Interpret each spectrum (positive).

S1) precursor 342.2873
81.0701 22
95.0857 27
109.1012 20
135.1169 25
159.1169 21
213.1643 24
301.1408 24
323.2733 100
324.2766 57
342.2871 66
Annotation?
Tentative composition C24H37O+. The selected precursor is its M+1 isotope peak. Confidence 0.61. Elutes at 404 s.

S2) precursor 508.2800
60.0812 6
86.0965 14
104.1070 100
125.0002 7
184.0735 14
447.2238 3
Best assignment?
Fragments with one fitting formula: 104.1070 C5H14NO+, 86.0965 C5H12N+, 60.0812 C3H10N+. Often a marker: 104.1070 (choline); isomers are possible. No formula scored well. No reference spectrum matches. Elutes at 392 s.

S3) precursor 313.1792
95.0855 19 C7H11+
109.1011 17 C8H13+
124.1318 9
145.1011 100 C11H13+ loss of C9H12O3
174.1230 10
183.1182 11
185.0964 47 C13H13O+ loss of C7H12O2
248.9006 13
253.1946 19
313.1792 52 C20H25O3+ (precursor)
What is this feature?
Tentative composition C20H25O3+. Confidence 0.84. Elutes at 375 s.

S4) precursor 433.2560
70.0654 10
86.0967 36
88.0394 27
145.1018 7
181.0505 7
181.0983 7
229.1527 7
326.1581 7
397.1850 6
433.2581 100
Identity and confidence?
Fragments with one fitting formula: 145.1018 C11H13+, 88.0394 C3H6NO2+, 86.0967 C5H12N+, 70.0654 C4H8N+. Often a marker: 86.0967 (leucine or isoleucine immonium), 70.0654 (proline immonium); isomers are possible. No formula scored well. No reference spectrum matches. Elutes at 184 s.

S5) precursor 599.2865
66.0193 5
93.8836 7
102.9305 6
164.0090 7
200.9529 11
244.1617 6
313.1547 100 C18H21N2O3+
314.1588 10
Identity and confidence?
Tentative composition C34H39N4O6+. Confidence 0.75. Elutes at 412 s.
Possible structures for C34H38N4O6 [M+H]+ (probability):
  C=CC1=C(C)C(=O)NC1=Cc1[nH]c(C(C)c2[nH]c(C=C3NC(=O)C(C)=C3C=C)c(C)c2CCC(=O)O)c(CCC(=O)O)c1C: 9%
  C=CC1=C(C)C(=O)NC1=CC1=NC(C(C)c2[nH]c(C=C3NC(=O)C(C)=C3C=C)c(C)c2CCC(=O)O)C(CCC(=O)O)=C1C: 4%
  something else: 87%

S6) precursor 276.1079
84.0446 3
86.0969 5 C5H12N+ loss of C6H6O7
96.0446 4 C5H6NO+ loss of C6H12O6
98.0604 5 C5H8NO+ loss of C6H10O6
126.0554 16 C6H8NO2+ loss of C5H10O5
138.0551 100 C7H8NO2+ loss of C4H10O5
144.0657 26 C6H10NO3+ loss of C5H8O4
168.0664 6 C8H10NO3+ loss of C3H8O4
186.0769 6 C8H12NO4+ loss of C3H6O3
216.1592 4
Annotation?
Likely N-Acetylmuramic Acid, CC(=O)NC1C(O)OC(CO)C(O)C1OC(C)C(=O)O or a close isomer (C11H19NO8, [M+H-H2O]+). Likely class: Organooxygen compounds. Confidence 0.81. Elutes at 132 s.
Possible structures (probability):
  N-Acetylmuramic Acid, CC(=O)NC1C(O)OC(CO)C(O)C1OC(C)C(=O)O as [M+H-H2O]+: 38%
  CC(O)=NC1C2OCC(O2)C(O)C1OC(C)C(=O)O as [M+H]+: 13%
  something else: 49%

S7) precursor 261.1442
84.0810 100 C5H10N+ loss of C6H11NO5
85.0842 9
86.0966 77 C5H12N+ loss of C6H9NO5
129.1024 27 C6H13N2O+ loss of C5H8O4
130.0863 16 C6H12NO2+ loss of C5H9NO3
147.1129 25 C6H15N2O2+ loss of C5H6O3
148.0608 11 C5H10NO4+ loss of C6H11NO
243.1700 8
244.0993 7
261.1434 8 C11H21N2O5+ (precursor)
Identity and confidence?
Likely Leu-Glu, CC(C)CC(N)C(=O)NC(CCC(=O)O)C(=O)O or a close isomer (C11H20N2O5, [M+H]+). Likely class: Carboxylic acids and derivatives. Confidence 0.70. Elutes at 25 s.
Possible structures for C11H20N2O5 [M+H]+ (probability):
  Isoleucylglutamate, CCC(C)C(N)C(=O)NC(CCC(=O)O)C(=O)O: 16%
  Leu-Glu, CC(C)CC(N)C(=O)NC(CCC(=O)O)C(=O)O: 8%
  something else: 76%

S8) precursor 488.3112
80.9481 3
90.9768 4
120.9665 11
145.9980 12 C2H6NNaO3P+
176.9923 47 C3H7NaO5P+
195.0033 4 C3H9NaO6P+
427.2578 5 C21H41NaO5P+ loss of C2H7NO
445.2687 100 C21H43NaO6P+ loss of C2H5N
446.2741 12
488.3116 17 C23H48NNaO6P+ (precursor)
What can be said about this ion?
Probably LPE O-18:1, C23H48NO6P, as [M+Na]+. Confidence 0.72. Elutes at 418 s.

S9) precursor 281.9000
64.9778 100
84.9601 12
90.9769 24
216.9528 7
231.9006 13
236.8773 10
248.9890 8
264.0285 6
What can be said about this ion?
Likely inorganic or metal-containing ion. Confidence 0.65. Elutes at 717 s.

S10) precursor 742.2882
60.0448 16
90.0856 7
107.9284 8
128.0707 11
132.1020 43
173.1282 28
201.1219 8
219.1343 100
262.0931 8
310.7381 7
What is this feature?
Fragments with one fitting formula: 132.1020 C6H14NO2+, 128.0707 C6H10NO2+, 60.0448 C2H6NO+. No formula scored well. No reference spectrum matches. Elutes at 41 s.

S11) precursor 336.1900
70.0654 6 C4H8N+
77.0754 5
86.0966 61 C5H12N+
120.0808 65 C8H10N+
143.1180 100 C7H15N2O+ loss of C10H11NO3
144.1224 6
166.0864 47 C9H12NO2+ loss of C8H14N2O2
171.1130 10 C8H15N2O2+ loss of C9H11NO2
177.1026 5 C10H13N2O+ loss of C7H13NO3
327.0182 5
Best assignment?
[M+H]+ of C17H25N3O4; a weak lead is Gly-Leu-Phe, CC(C)CC(NC(=O)CN)C(=O)NC(Cc1ccccc1)C(=O)O or something close to it. Confidence 0.51. Elutes at 181 s.
Possible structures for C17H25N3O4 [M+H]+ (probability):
  Gly-Leu-Phe, CC(C)CC(NC(=O)CN)C(=O)NC(Cc1ccccc1)C(=O)O: 29%
  Gly-Phe-Leu, CC(C)CC(NC(=O)C(Cc1ccccc1)NC(=O)CN)C(=O)O: 5%
  Gly-Phe-Ile, CCC(C)C(NC(=O)C(Cc1ccccc1)NC(=O)CN)C(=O)O: 5%
  Gly-Ile-Phe, CCC(C)C(NC(=O)CN)C(=O)NC(Cc1ccccc1)C(=O)O: 5%
  something else: 56%

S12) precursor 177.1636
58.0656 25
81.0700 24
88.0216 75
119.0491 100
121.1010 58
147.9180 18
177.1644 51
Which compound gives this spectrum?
Tentative composition C13H21+. Much of the strong signal is not assigned to this ion. Elutes at 398 s.

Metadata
Species: Rattus norvegicus
Instrument: Q Exactive
Preparation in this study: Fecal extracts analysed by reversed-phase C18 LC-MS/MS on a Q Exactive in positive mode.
This injection: setting: normal light-dark cycle; material: feces; treatment: prebiotic diet
Data set: ONR Primary - Rat - fecal
MassIVE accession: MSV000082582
